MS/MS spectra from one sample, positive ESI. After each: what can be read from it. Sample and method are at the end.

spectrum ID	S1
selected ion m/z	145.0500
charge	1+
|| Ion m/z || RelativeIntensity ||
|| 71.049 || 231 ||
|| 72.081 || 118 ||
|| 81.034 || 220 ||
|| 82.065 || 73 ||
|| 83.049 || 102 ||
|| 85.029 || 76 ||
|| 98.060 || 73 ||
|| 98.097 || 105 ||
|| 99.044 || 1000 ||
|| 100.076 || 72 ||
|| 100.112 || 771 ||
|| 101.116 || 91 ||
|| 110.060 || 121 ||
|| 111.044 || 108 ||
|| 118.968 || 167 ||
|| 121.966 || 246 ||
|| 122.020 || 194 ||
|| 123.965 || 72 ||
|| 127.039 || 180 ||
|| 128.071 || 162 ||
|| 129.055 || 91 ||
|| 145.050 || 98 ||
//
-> The ion is C6H9O4+. RT = 4.0 min

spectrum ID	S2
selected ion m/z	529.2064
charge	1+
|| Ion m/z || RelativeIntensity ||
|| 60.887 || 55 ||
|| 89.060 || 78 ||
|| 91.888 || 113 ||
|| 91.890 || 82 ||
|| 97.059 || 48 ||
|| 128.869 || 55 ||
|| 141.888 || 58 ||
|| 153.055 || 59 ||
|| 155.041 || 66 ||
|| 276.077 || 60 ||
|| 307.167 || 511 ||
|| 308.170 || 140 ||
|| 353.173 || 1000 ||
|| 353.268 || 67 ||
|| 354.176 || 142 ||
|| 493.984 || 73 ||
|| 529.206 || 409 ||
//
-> Low-mass fragments fit 153.055 C8H9O3+, 89.060 C4H9O2+. Ranked ion formulas (unconfirmed): C27H30N4NaO6+ (score 0.08, explains 63%). RT = 4.3 min

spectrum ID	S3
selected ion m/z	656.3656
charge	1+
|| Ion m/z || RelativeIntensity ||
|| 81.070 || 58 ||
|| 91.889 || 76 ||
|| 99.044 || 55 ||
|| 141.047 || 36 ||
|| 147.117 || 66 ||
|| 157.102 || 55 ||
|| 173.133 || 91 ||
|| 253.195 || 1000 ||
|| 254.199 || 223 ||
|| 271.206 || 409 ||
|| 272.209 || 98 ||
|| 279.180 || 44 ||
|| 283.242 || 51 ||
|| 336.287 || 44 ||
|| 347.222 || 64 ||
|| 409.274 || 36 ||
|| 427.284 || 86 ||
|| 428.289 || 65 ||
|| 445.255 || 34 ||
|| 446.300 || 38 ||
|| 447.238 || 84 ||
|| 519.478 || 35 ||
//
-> Low-mass fragments fit 173.133 C13H17+, 157.102 C12H13+, 147.117 C11H15+, 99.044 C5H7O2+, 81.070 C6H9+. RT = 4.2 min

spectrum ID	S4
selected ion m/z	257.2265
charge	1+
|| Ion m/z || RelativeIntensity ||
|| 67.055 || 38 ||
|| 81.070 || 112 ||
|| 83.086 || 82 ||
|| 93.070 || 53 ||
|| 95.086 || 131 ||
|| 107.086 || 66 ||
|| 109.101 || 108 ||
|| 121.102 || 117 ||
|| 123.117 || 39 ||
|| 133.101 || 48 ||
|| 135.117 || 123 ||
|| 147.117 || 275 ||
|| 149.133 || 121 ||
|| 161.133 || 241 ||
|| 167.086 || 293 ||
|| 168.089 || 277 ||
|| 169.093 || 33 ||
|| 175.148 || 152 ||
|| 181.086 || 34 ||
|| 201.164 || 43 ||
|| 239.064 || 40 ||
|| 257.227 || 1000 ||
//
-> Ion formula probably C19H29+. RT = 3.9 min.
Peak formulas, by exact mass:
  257.227 = precursor
  201.164 = C15H21+ (loss of C4H8)
  175.148 = C13H19+ (loss of C6H10)
  161.133 = C12H17+ (loss of C7H12)
  149.133 = C11H17+
  147.117 = C11H15+
  135.117 = C10H15+
  133.101 = C10H13+
  123.117 = C9H15+
  121.102 = C9H13+
  109.101 = C8H13+
  107.086 = C8H11+
  95.086 = C7H11+
  93.070 = C7H9+
  83.086 = C6H11+
  81.070 = C6H9+
  67.055 = C5H7+
Structure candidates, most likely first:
  Androstenol, CC12C=CCC1C1CCC3CC(O)CCC3(C)C1CC2 as [M+H-H2O]+, p=13%
  Androstane-3,17-diol, CC12CCC3C(CCC4CC(O)CCC43C)C1CCC2O as [M+H-2H2O]+, p=11%
  CC12CCC3C(CCC4(O)CCCCC34C)C1CCC2O as [M+H-2H2O]+, p=4%
  CC12CCCCC1=CCC1C2CCC2(C)C(O)CCC12 as [M+H-H2O]+, p=4%
  other, p=68%

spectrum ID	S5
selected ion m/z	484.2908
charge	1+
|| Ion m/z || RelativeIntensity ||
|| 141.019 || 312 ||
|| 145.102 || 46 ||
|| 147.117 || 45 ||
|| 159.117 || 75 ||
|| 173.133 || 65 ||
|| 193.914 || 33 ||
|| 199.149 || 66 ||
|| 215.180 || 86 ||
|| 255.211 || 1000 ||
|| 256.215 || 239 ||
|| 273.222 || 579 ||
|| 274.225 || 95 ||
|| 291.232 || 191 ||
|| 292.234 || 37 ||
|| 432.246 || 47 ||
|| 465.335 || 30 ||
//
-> [M+NH4]+ of C25H38O8; probably Androsterone glucuronide, CC12CCC3C(CCC4CC(OC5OC(C(=O)O)C(O)C(O)C5O)CCC43C)C1CCC2=O or a near isomer. RT = 4.0 min.
Peak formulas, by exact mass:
  291.232 = C19H31O2+
  273.222 = C19H29O+
  255.211 = C19H27+
  215.180 = C16H23+
  199.149 = C15H19+
  173.133 = C13H17+
  159.117 = C12H15+
  147.117 = C11H15+
  145.102 = C11H13+
  141.019 = C6H5O4+
Structure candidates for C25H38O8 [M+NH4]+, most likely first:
  Androsterone glucuronide, CC12CCC3C(CCC4CC(OC5OC(C(=O)O)C(O)C(O)C5O)CCC43C)C1CCC2=O, p=74%
  5alpha-dihydrotestosterone 17-O-(beta-glucuronate), CC12CCC(=O)CC1CCC1C2CCC2(C)C(OC3OC(C(=O)O)C(O)C(O)C3O)CCC12, p=5%
  other, p=21%

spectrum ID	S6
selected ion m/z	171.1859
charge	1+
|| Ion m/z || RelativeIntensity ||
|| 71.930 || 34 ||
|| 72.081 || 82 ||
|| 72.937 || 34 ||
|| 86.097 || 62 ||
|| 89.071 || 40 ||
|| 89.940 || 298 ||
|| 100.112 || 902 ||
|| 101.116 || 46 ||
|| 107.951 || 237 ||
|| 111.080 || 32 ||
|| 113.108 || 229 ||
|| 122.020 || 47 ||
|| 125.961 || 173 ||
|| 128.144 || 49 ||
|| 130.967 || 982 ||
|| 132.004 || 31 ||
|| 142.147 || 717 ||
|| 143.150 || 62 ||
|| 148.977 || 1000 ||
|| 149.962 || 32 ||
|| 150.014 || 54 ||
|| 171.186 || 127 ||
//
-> The ion is C10H23N2+. This scan alone may not settle the call. Some main peaks are unassigned, so the spectrum may be mixed. RT = 4.1 min

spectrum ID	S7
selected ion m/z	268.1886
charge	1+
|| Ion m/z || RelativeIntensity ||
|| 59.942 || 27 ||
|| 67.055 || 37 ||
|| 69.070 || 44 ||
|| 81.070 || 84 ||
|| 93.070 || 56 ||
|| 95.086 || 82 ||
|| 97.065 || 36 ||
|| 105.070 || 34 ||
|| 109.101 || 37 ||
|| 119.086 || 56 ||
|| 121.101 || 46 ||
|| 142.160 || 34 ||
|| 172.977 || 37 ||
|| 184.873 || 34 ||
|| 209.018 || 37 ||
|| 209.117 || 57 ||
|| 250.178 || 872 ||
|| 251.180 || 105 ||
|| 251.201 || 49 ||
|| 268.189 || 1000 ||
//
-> Losses from the precursor: H2O to 250.178. Low-mass fragments fit 69.070 C5H9+. Ranked ion formulas (unconfirmed): C13H27NNaO3+ (score 0.18, explains 63%). RT = 4.1 min

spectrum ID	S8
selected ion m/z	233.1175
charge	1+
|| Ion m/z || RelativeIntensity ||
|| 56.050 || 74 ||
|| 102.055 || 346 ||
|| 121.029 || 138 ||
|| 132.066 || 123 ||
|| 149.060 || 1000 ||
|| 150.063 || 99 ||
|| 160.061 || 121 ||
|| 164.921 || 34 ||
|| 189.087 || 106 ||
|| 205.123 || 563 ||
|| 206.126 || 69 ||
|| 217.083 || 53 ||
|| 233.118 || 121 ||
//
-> [M+H-H2O]+ of C14H18O4; best candidate, uncertain: 5-(4-ethoxyphenyl)-3-methyl-5-oxopentanoic acid, CCOc1ccc(C(=O)CC(C)CC(=O)O)cc1. Class: Organooxygen compounds. RT = 4.0 min.
Peak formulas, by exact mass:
  233.118 = precursor
  205.123 = C13H17O2+ (loss of CO)
  149.060 = C9H9O2+ (loss of C5H8O)
  121.029 = C7H5O2+
Structure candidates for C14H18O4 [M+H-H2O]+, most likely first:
  5-(4-ethoxyphenyl)-3-methyl-5-oxopentanoic acid, CCOc1ccc(C(=O)CC(C)CC(=O)O)cc1, p=53%
  other, p=47%

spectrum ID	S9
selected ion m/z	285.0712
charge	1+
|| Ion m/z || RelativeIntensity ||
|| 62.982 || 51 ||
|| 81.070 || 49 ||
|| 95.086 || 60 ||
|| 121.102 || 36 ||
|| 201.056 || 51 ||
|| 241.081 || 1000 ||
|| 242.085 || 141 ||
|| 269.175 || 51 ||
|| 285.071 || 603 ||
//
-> Losses from the precursor: CO2 to 241.081. Ranked ion formulas (unconfirmed): C14H18ClO2S+ (score 0.23, explains 44%). RT = 3.9 min

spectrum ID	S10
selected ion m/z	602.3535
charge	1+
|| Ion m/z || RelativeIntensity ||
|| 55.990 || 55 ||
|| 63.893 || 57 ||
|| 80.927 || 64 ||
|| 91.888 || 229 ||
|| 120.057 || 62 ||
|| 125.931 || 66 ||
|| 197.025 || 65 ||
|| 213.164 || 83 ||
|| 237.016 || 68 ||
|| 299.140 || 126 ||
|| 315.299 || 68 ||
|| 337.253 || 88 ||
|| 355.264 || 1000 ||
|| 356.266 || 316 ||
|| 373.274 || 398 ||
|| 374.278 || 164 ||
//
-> No confident match or formula. RT = 4.0 min

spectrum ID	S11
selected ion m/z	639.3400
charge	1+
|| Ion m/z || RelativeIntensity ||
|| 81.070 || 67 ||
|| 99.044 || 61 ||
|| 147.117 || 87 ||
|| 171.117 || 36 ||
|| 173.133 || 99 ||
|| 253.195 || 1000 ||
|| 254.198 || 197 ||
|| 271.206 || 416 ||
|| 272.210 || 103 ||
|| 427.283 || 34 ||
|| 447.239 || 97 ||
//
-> Ion formula probably C34H47N4O8+. This ion alone may not settle the call. RT = 4.2 min.
Peak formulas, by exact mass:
  271.206 = C19H27O+
  253.195 = C19H25+
  173.133 = C13H17+
  147.117 = C11H15+
  99.044 = C5H7O2+
  81.070 = C6H9+

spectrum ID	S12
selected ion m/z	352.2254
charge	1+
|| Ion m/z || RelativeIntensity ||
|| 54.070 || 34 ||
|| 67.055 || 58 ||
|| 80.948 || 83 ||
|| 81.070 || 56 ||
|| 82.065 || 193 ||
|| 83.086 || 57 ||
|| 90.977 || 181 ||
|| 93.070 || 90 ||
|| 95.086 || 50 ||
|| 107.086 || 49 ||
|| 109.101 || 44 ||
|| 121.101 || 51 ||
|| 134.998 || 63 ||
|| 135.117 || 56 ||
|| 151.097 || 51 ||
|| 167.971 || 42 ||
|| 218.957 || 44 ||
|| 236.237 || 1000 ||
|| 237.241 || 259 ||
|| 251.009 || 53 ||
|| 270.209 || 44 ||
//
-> The ion is C16H35NO5P+. Some main peaks are unassigned, so the spectrum may be mixed. RT = 4.3 min

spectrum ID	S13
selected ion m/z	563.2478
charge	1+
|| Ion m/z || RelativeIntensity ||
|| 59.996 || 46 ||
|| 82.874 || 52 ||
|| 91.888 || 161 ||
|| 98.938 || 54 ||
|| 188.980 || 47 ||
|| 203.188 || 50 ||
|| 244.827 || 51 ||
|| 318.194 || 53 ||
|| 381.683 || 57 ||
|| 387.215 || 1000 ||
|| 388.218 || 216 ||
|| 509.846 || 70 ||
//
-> Ion C27H40NaO11+, likely [M+Na]+ of C27H40O11; structure open. This scan alone may not settle the call. RT = 4.1 min.
Peak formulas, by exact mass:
  387.215 = C21H32NaO5+
Structure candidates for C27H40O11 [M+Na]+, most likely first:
  CC12CCC(OC3OC(C(=O)O)C(O)C(O)C3O)CC1CCC1C2C(=O)CC2(C)C1CCC2(O)C(=O)CO, p=11%
  other, p=89%

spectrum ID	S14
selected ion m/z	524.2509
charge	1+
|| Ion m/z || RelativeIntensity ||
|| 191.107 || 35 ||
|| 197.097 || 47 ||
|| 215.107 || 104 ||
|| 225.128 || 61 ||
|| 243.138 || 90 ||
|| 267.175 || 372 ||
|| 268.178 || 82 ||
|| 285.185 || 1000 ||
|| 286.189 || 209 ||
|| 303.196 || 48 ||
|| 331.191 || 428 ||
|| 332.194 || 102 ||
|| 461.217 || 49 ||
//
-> Ion C26H38NO10+, likely [M+NH4]+ of C26H34O10; structure open. Class: Prenol lipids. RT = 4.3 min.
Peak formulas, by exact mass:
  461.217 = C25H33O8+ (loss of CH5NO2)
  331.191 = C20H27O4+
  303.196 = C19H27O3+
  285.185 = C19H25O2+
  267.175 = C19H23O+
  243.138 = C16H19O2+
  225.128 = C16H17O+
  215.107 = C14H15O2+
  197.097 = C14H13O+

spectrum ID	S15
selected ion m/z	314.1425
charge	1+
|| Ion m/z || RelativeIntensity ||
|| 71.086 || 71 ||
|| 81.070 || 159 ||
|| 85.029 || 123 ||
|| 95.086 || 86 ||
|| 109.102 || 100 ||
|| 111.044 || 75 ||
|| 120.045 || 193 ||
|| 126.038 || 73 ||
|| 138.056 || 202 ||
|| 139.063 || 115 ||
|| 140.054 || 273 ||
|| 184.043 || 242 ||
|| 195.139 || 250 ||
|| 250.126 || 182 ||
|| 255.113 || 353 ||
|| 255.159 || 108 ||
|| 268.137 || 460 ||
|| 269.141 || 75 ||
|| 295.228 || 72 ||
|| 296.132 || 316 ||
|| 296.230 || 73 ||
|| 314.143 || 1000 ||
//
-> Ion formula probably C15H24NO4S+. RT = 4.2 min.
Peak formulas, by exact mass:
  314.143 = precursor
  296.132 = C15H22NO3S+ (loss of H2O)
  268.137 = C14H22NO2S+ (loss of CH2O2)
  255.159 = C14H23O4+ (loss of CHNS)
  250.126 = C14H20NOS+ (loss of CH2O2 + H2O)
  195.139 = C12H19O2+
  184.043 = C8H10NO2S+
  140.054 = C7H10NS+
  139.063 = C7H9NO2+•
  138.056 = C7H8NO2+
  126.038 = C6H8NS+
  120.045 = C7H6NO+
  111.044 = C6H7O2+
  109.102 = C8H13+
  95.086 = C7H11+
  85.029 = C4H5O2+
  81.070 = C6H9+
  71.086 = C5H11+

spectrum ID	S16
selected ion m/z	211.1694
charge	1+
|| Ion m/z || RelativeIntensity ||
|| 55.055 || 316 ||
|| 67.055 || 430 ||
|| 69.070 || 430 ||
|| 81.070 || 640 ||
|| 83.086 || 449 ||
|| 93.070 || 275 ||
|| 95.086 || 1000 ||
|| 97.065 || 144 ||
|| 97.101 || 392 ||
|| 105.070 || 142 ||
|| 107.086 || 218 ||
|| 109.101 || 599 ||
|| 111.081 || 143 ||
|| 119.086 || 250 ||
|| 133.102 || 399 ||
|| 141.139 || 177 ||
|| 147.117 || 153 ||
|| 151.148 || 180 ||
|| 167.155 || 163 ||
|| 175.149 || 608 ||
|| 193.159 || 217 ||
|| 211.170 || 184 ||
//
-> Likely the lipid FA 13:1;O (C13H24O3, [M+H-H2O]+). RT = 4.2 min.
Peak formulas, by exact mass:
  211.170 = precursor
  193.159 = C13H21O+ (loss of H2O)
  175.149 = C13H19+ (loss of 2 H2O)
  151.148 = C11H19+ (loss of C2H4O2)
  147.117 = C11H15+ (loss of C2H8O2)
  133.102 = C10H13+ (loss of C3H10O2)
  111.081 = C7H11O+
  109.101 = C8H13+
  107.086 = C8H11+
  105.070 = C8H9+
  97.101 = C7H13+
  97.065 = C6H9O+
  95.086 = C7H11+
  93.070 = C7H9+
  83.086 = C6H11+
  81.070 = C6H9+
  69.070 = C5H9+
  67.055 = C5H7+
  55.055 = C4H7+

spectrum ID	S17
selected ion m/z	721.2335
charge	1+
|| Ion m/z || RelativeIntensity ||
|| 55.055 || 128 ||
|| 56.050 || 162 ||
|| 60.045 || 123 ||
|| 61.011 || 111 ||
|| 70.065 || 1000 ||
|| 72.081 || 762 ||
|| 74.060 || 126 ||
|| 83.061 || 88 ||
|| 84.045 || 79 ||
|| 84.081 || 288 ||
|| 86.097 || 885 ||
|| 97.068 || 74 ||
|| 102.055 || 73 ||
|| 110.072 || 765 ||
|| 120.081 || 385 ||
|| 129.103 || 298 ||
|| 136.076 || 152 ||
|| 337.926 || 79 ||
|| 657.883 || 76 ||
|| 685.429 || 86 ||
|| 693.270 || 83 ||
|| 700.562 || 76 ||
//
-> Low-mass fragments fit 136.076 C8H10NO+, 129.103 C6H13N2O+, 120.081 C8H10N+, 110.072 C5H8N3+, 102.055 C4H8NO2+, 86.097 C5H12N+, 84.081 C5H10N+, 84.045 C4H6NO+, 83.061 C4H7N2+, 74.060 C3H8NO+, 72.081 C4H10N+, 70.065 C4H8N+, 60.045 C2H6NO+, 56.050 C3H6N+, 55.055 C4H7+. RT = 4.0 min

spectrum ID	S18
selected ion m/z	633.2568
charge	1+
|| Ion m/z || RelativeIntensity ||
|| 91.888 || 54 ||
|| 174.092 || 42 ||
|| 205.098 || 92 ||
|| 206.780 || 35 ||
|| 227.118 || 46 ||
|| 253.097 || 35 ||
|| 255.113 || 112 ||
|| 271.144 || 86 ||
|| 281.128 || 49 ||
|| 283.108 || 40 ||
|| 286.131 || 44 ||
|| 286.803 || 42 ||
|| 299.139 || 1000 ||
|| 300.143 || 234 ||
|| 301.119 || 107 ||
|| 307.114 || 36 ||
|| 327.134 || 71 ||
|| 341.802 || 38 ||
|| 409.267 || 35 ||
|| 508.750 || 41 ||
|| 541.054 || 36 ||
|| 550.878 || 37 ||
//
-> Ion formula probably C33H37N4O9+. The call may need more than this one scan. RT = 4.3 min.
Peak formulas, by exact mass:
  327.134 = C18H19N2O4+
  301.119 = C16H17N2O4+
  299.139 = C17H19N2O3+
  281.128 = C17H17N2O2+
  271.144 = C16H19N2O2+
  255.113 = C15H15N2O2+
  227.118 = C14H15N2O+
  205.098 = C11H13N2O2+
  174.092 = C11H12NO+

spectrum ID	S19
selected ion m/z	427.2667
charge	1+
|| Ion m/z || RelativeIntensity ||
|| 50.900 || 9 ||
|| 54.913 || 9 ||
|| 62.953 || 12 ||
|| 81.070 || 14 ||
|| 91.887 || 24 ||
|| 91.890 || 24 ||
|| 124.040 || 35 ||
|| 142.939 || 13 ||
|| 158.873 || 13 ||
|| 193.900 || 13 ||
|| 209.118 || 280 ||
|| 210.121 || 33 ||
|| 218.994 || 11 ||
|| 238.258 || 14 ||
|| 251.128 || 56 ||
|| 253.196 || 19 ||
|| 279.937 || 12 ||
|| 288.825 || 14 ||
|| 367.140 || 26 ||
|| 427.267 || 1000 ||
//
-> Ion C21H40NaO7+, likely [M+Na]+ of C21H40O7; structure open. Class: Fatty Acyls. This ion alone may not settle the call. RT = 4.1 min.
Peak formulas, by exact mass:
  427.267 = precursor
  253.196 = C19H25+
  209.118 = C12H17O3+
  81.070 = C6H9+

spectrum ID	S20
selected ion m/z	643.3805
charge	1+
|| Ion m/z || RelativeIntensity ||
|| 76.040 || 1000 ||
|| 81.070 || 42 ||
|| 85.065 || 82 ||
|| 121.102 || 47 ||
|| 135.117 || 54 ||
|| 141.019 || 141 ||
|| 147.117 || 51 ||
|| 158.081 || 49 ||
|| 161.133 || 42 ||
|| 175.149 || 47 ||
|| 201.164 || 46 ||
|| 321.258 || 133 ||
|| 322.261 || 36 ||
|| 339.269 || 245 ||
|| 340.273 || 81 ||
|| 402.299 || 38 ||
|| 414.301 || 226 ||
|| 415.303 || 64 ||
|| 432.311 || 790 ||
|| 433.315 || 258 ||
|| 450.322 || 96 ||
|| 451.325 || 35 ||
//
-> Tentatively Glycochenodeoxycholic acid 3-glucuronide, CC(CCC(=O)NCC(=O)O)C1CCC2C3C(O)CC4CC(OC5OC(C(=O)O)C(O)C(O)C5O)CCC4(C)C3CCC12C or a related isomer (C32H51NO11, [M+NH4]+). Class: Steroids and steroid derivatives. RT = 4.2 min.
Peak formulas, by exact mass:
  450.322 = C26H44NO5+
  432.311 = C26H42NO4+
  414.301 = C26H40NO3+
  339.269 = C24H35O+
  321.258 = C24H33+
  201.164 = C15H21+
  175.149 = C13H19+
  161.133 = C12H17+
  158.081 = C7H12NO3+
  147.117 = C11H15+
  141.019 = C6H5O4+
  135.117 = C10H15+
  121.102 = C9H13+
  85.065 = C5H9O+
  81.070 = C6H9+
  76.040 = C2H6NO2+
Structure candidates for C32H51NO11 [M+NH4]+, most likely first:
  Glycochenodeoxycholic acid 3-glucuronide, CC(CCC(=O)NCC(=O)O)C1CCC2C3C(O)CC4CC(OC5OC(C(=O)O)C(O)C(O)C5O)CCC4(C)C3CCC12C, p=33%
  other, p=67%

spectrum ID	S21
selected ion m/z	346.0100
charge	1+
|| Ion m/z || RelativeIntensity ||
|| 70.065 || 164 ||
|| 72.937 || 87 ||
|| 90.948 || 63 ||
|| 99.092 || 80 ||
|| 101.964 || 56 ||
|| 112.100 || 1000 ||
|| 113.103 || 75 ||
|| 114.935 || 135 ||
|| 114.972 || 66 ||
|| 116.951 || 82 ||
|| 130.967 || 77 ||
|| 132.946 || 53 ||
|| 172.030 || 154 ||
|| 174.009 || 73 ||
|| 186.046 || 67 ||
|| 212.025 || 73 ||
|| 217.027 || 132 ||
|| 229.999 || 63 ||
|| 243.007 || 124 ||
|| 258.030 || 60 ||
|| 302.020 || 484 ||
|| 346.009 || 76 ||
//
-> Probably not a sample metabolite as such: iron adduct ion, FeC10H14N2O8+. This scan alone may not settle the call. RT = 4.1 min

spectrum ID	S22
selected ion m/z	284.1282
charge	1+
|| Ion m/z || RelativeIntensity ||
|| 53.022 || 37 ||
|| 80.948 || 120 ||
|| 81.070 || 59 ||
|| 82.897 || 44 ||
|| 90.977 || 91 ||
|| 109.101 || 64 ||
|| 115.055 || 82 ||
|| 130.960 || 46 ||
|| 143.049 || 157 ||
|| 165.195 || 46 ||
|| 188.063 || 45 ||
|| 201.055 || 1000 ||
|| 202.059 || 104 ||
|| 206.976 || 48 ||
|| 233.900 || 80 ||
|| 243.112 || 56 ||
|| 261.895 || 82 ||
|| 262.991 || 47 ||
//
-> Ion formula probably C17H18NO3+. RT = 4.1 min.
Peak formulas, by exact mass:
  201.055 = C12H9O3+ (loss of C5H9N)
  143.049 = C10H7O+
  115.055 = C9H7+
  109.101 = C8H13+
  81.070 = C6H9+

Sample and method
Sample origin: Homo sapiens
Acquired on: Q Exactive
Study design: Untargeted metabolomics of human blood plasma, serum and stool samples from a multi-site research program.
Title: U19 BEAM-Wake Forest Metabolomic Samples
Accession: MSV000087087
